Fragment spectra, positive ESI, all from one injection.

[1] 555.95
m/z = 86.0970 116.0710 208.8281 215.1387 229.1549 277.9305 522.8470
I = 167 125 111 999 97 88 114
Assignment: Low-mass fragments fit 116.0710 C5H10NO2+, 86.0970 C5H12N+. Possible markers: 86.0970 (leucine or isoleucine immonium). Formula: undetermined. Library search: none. RT = 200 s

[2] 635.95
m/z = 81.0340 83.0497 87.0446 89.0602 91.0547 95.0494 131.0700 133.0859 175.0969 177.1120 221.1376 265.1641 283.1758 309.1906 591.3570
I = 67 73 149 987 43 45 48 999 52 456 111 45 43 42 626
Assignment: Low-mass fragments fit 133.0859 C6H13O3+, 89.0602 C4H9O2+, 87.0446 C4H7O2+, 83.0497 C5H7O+, 81.0340 C5H5O+. Possible markers: 133.0859 (polyethylene glycol unit), 89.0602 (polyethylene glycol unit). Formula: undetermined. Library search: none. RT = 202 s

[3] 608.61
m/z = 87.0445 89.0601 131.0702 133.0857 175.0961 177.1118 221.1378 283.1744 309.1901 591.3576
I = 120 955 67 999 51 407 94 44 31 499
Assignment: Low-mass fragments fit 131.0702 C6H11O3+, 89.0601 C4H9O2+, 87.0445 C4H7O2+. Possible markers: 89.0601 (polyethylene glycol unit). Formula: undetermined. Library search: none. RT = 202 s

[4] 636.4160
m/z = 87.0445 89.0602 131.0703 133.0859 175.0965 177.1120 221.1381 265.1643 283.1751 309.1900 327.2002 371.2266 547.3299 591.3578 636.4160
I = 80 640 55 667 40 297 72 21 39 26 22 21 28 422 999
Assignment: Low-mass fragments fit 133.0859 C6H13O3+, 131.0703 C6H11O3+, 89.0602 C4H9O2+, 87.0445 C4H7O2+. Possible markers: 133.0859 (polyethylene glycol unit), 89.0602 (polyethylene glycol unit). Formula: undetermined. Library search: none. RT = 203 s

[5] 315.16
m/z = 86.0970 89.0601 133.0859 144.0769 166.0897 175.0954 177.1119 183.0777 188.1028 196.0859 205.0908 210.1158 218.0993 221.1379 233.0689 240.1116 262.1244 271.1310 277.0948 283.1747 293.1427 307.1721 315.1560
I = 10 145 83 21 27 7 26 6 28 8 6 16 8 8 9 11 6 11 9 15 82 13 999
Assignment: Low-mass fragments fit 133.0859 C6H13O3+, 89.0601 C4H9O2+, 86.0970 C5H12N+. Possible markers: 133.0859 (polyethylene glycol unit), 89.0601 (polyethylene glycol unit). Formula: undetermined. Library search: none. RT = 204 s

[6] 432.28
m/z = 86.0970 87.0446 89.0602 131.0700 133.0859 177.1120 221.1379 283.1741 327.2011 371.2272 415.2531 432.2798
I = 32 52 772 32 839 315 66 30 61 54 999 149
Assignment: Low-mass fragments fit 133.0859 C6H13O3+, 89.0602 C4H9O2+, 87.0446 C4H7O2+. Possible markers: 133.0859 (polyethylene glycol unit), 89.0602 (polyethylene glycol unit). Formula: undetermined. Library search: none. RT = 204 s

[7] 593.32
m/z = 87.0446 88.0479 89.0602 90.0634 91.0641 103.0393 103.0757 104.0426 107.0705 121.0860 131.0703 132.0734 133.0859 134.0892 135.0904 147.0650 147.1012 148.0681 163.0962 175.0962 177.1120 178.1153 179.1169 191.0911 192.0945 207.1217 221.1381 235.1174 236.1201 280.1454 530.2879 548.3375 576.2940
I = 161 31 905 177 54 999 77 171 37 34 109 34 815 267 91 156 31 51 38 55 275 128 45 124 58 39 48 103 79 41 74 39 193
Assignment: Low-mass fragments fit 133.0859 C6H13O3+, 131.0703 C6H11O3+, 103.0757 C5H11O2+, 103.0393 C4H7O3+, 89.0602 C4H9O2+, 87.0446 C4H7O2+. Possible markers: 133.0859 (polyethylene glycol unit), 89.0602 (polyethylene glycol unit). Formula: undetermined. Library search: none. RT = 205 s

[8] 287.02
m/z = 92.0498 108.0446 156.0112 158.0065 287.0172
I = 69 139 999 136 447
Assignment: Formula: undetermined. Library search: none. RT = 205 s

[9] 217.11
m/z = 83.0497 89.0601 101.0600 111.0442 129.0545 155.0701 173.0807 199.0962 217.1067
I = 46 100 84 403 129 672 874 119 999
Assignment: Low-mass fragments fit 83.0497 C5H7O+. Formula: undetermined. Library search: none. RT = 205 s

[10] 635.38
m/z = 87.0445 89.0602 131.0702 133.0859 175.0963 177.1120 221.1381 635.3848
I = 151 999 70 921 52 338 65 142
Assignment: Low-mass fragments fit 133.0859 C6H13O3+, 131.0702 C6H11O3+, 89.0602 C4H9O2+, 87.0445 C4H7O2+. Possible markers: 133.0859 (polyethylene glycol unit), 89.0602 (polyethylene glycol unit). Formula: undetermined. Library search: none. RT = 206 s

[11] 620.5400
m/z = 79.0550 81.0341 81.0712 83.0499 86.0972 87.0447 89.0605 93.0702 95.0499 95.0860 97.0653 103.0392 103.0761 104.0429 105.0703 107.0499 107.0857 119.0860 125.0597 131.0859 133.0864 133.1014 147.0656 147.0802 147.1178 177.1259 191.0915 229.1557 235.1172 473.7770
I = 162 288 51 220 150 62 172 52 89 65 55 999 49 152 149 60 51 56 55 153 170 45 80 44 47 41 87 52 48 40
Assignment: Low-mass fragments fit 133.0864 C6H13O3+, 131.0859 C10H11+, 125.0597 C7H9O2+, 119.0860 C9H11+, 107.0857 C8H11+, 107.0499 C7H7O+, 105.0703 C8H9+, 103.0392 C4H7O3+, 97.0653 C6H9O+, 95.0860 C7H11+, 95.0499 C6H7O+, 93.0702 C7H9+, 89.0605 C4H9O2+, 87.0447 C4H7O2+, 86.0972 C5H12N+, 83.0499 C5H7O+, 81.0341 C5H5O+, 79.0550 C6H7+. Possible markers: 133.0864 (polyethylene glycol unit), 89.0605 (polyethylene glycol unit), 86.0972 (leucine or isoleucine immonium). Formula: undetermined. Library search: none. RT = 206 s

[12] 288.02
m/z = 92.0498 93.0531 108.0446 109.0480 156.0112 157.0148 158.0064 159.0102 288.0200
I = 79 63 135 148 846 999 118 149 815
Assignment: Formula: undetermined. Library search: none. RT = 207 s

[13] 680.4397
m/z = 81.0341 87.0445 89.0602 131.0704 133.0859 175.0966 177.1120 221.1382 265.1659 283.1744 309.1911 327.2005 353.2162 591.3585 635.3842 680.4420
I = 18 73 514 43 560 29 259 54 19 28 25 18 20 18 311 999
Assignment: Low-mass fragments fit 133.0859 C6H13O3+, 131.0704 C6H11O3+, 89.0602 C4H9O2+, 87.0445 C4H7O2+. Possible markers: 133.0859 (polyethylene glycol unit), 89.0602 (polyethylene glycol unit). Formula: undetermined. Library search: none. RT = 207 s

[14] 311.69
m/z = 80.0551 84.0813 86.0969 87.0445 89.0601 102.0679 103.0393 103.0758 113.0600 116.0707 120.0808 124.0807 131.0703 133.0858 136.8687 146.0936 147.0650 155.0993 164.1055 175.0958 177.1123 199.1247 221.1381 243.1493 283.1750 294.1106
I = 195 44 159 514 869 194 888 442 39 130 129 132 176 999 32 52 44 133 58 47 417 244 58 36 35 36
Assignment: Low-mass fragments fit 103.0758 C5H11O2+, 103.0393 C4H7O3+, 89.0601 C4H9O2+, 87.0445 C4H7O2+, 86.0969 C5H12N+. Possible markers: 89.0601 (polyethylene glycol unit), 86.0969 (leucine or isoleucine immonium). Formula: undetermined. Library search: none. RT = 208 s

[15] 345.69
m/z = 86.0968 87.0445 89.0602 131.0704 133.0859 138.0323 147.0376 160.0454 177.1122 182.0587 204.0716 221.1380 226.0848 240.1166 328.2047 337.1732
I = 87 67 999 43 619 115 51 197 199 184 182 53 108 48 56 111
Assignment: Low-mass fragments fit 133.0859 C6H13O3+, 89.0602 C4H9O2+, 87.0445 C4H7O2+, 86.0968 C5H12N+. Possible markers: 133.0859 (polyethylene glycol unit), 89.0602 (polyethylene glycol unit). Formula: undetermined. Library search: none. RT = 208 s

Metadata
Organism: Homo sapiens
MS platform: Q Exactive
Study design: Fecal samples from participants of a citizen-science gut microbiome project (American Gut and UK gut) were analysed by mass spectrometry.
Method: Q Exactive
Material: feces
Title: AMG SeedGrant
Repository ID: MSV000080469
